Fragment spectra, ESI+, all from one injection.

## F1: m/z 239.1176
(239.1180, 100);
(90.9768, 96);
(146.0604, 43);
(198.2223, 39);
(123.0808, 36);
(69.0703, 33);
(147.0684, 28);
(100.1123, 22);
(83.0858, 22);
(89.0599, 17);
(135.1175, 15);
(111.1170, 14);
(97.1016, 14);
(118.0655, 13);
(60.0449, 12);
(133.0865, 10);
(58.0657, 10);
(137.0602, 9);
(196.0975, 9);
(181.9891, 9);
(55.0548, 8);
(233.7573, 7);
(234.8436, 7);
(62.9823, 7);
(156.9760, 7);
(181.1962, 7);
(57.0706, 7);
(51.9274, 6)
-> Best ion formula, uncertain: C15H15N2O+. The call may need more than this one scan. RT 380 s.

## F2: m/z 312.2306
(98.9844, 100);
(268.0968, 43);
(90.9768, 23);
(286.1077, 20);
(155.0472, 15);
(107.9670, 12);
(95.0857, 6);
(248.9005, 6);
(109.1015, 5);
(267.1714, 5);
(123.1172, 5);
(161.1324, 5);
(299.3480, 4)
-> Likely formula C14H31O4P ([M+NH4]+, ion C14H35NO4P+). Likely class: Organic phosphoric acids and derivatives. (p = 0.72). RT 382 s.
Fragment ions: 95.0857: C7H11+; 98.9844: H4O4P+; 109.1015: C8H13+; 123.1172: C9H15+; 155.0472: C4H12O4P+; 161.1324: C12H17+

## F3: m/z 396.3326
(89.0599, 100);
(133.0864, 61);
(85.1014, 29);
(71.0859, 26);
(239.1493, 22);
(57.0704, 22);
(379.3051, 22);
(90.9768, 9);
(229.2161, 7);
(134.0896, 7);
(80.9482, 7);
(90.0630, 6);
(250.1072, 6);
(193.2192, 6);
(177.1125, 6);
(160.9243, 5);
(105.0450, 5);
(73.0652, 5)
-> Tentatively 2-[2-[2-[2-(2-decoxyethoxy)ethoxy]ethoxy]ethoxy]ethanol, CCCCCCCCCCOCCOCCOCCOCCOCCO or a related isomer (C20H42O6, [M+NH4]+). Likely class: Organooxygen compounds. (p = 0.51). RT 384 s.
Chance of each structure for C20H42O6 [M+NH4]+: 2-[2-[2-[2-(2-decoxyethoxy)ethoxy]ethoxy]ethoxy]ethanol, CCCCCCCCCCOCCOCCOCCOCCOCCO (51%); CCCCC(C)CCCCOCCOCCOCCOCCOCCO (6%); CCCCCCC(C)CCOCCOCCOCCOCCOCCO (5%); CC(C)CCCCCCCOCCOCCOCCOCCOCCO (4%); CCCCCC(C)CCCOCCOCCOCCOCCOCCO (4%); other (30%)
Fragment ions: 57.0704: C4H9+; 71.0859: C5H11+; 73.0652: C4H9O+; 85.1014: C6H13+; 89.0599: C4H9O2+; 133.0864: C6H13O3+; 177.1125: C8H17O4+; 239.1493: C10H23O6+; 379.3051: C20H43O6+

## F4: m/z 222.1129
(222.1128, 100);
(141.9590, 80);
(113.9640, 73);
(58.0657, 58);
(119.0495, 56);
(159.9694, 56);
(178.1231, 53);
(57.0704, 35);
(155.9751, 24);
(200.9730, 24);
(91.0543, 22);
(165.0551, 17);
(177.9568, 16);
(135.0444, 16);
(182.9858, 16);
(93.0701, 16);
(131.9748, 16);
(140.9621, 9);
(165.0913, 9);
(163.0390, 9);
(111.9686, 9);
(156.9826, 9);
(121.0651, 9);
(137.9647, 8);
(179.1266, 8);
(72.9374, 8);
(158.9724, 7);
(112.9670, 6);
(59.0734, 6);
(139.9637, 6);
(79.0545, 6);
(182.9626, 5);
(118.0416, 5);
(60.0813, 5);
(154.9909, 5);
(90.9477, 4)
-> Best ion formula, uncertain: C12H16NO3+. RT 384 s.

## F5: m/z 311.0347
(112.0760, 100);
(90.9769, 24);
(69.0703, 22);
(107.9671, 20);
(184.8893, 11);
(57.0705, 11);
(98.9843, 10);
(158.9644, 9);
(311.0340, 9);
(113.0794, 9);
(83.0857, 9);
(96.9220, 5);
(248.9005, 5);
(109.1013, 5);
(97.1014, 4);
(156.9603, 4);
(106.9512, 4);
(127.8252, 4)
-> Small ions: 83.0857 C6H11+, 69.0703 C5H9+, 57.0705 C4H9+. RT 385 s.

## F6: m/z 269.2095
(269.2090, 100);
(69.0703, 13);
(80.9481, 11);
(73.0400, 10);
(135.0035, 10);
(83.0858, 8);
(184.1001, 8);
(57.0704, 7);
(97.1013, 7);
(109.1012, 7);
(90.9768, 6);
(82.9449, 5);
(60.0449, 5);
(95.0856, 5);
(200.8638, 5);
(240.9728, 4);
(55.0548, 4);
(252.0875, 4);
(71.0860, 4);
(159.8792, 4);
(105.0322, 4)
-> Best ion formula, uncertain: C14H30NaO3+. Another ion of the same compound would help confirm this. RT 387 s.

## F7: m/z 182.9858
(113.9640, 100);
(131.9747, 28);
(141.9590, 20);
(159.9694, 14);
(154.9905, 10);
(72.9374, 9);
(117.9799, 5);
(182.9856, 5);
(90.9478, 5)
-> Likely inorganic or metal-containing ion. (p = 0.80). RT 388 s.

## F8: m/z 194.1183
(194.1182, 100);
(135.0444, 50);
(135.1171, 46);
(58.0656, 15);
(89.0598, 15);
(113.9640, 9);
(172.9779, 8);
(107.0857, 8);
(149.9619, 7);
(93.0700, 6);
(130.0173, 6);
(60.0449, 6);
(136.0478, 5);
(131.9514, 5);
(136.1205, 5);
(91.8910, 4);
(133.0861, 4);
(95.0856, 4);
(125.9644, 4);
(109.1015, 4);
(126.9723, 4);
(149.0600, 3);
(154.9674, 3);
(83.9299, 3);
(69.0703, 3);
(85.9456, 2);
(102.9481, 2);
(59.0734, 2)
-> Best ion formula, uncertain: C11H16NO2+. (p = 0.80). RT 388 s.
Chance of each structure: (3-carboxyphenyl)methyl-trimethylazanium, C[N+](C)(C)Cc1cccc(C(=O)O)c1 as [M]+ (30%); (4-carboxyphenyl)methyl-trimethylazanium, C[N+](C)(C)Cc1ccc(C(=O)O)cc1 as [M]+ (17%); 1,3-Benzodioxolylbutanamine, CCC(N)Cc1ccc2c(c1)OCO2 as [M+H]+ (7%); other (46%)
Fragment ions: 58.0656: C3H8N+; 60.0449: C2H6NO+; 69.0703: C5H9+; 93.0700: C7H9+; 95.0856: C7H11+; 107.0857: C8H11+; 109.1015: C8H13+; 135.0444: C8H7O2+; 135.1171: C10H15+; 149.0600: C9H9O2+; 194.1182: precursor

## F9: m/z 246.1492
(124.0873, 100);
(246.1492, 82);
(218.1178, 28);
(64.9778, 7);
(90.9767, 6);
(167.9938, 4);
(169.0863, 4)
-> Precursor loses C2H4 to 218.1178. Small ions: 124.0873 C6H10N3+. RT 390 s.

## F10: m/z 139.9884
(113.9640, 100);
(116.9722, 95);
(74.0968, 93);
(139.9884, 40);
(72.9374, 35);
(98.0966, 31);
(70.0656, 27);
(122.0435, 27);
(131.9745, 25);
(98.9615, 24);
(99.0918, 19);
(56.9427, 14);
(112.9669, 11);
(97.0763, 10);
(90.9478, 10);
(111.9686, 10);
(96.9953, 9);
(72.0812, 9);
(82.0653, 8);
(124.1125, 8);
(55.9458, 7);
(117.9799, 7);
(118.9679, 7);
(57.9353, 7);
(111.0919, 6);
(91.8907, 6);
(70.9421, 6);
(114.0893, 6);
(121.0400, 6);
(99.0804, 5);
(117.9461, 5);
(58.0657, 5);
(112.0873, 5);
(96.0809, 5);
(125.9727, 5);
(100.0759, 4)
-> Likely inorganic or metal-containing ion. A better scan would help confirm this. (p = 0.78). RT 391 s.

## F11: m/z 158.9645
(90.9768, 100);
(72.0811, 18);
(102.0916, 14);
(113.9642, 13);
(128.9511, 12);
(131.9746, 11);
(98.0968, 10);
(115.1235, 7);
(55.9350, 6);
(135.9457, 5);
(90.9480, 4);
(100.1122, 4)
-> Likely inorganic or metal-containing ion. A better scan would help confirm this. (p = 0.78). RT 391 s.

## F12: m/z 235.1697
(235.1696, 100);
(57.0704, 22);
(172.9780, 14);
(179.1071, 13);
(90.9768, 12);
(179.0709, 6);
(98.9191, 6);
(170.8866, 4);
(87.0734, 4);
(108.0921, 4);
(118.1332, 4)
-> Likely 3,5-Ditert-butyl-4-hydroxybenzaldehyde, CC(C)(C)c1cc(C=O)cc(C(C)(C)C)c1O (C15H22O2, [M+H]+). RT 392 s.

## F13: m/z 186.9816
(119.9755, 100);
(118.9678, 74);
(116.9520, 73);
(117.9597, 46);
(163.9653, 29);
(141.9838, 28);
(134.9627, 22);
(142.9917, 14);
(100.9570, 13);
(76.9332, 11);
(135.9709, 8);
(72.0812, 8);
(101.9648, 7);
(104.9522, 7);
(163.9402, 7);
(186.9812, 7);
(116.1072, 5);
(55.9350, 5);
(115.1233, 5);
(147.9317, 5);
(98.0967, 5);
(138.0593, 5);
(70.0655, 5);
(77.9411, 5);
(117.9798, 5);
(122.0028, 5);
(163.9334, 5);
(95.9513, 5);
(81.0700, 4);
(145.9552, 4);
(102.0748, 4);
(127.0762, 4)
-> Likely inorganic or metal-containing ion. (p = 0.80). RT 393 s.

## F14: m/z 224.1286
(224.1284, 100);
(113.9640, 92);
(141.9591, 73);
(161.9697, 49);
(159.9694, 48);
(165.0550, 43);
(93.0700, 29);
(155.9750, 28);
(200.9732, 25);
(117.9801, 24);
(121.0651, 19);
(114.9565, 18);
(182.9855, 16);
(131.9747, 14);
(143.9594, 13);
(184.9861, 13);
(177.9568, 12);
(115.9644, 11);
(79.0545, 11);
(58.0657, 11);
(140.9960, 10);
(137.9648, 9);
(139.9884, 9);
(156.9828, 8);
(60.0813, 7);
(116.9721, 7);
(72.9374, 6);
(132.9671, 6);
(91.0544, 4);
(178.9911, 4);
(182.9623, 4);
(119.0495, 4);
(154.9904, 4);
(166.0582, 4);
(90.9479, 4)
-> Best ion formula, uncertain: C12H18NO3+. The call may need more than this one scan. Much of the strong signal is not assigned to this ion. RT 395 s.

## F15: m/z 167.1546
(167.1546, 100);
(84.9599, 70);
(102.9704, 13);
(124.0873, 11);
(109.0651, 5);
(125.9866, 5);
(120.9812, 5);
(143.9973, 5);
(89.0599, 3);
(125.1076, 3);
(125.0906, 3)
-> Best ion formula, uncertain: C10H19N2+. The call may need more than this one scan. RT 397 s.

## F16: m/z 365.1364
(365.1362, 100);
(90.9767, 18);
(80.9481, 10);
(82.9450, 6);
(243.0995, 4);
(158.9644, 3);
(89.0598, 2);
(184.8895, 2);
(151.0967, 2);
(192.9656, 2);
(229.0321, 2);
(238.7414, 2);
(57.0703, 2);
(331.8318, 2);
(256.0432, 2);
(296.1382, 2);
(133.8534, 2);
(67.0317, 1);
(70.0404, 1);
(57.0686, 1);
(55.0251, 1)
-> Ion formula C20H22NaO5+; adduct and structure open. Another ion of the same compound would help confirm this. RT 397 s.

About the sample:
Acquired on: Q Exactive
Run details: run type: pooled QC
Title: Nicotine Feeding Response Metabolomics
Tags: nicotine, untargetted metabolomics
Accession: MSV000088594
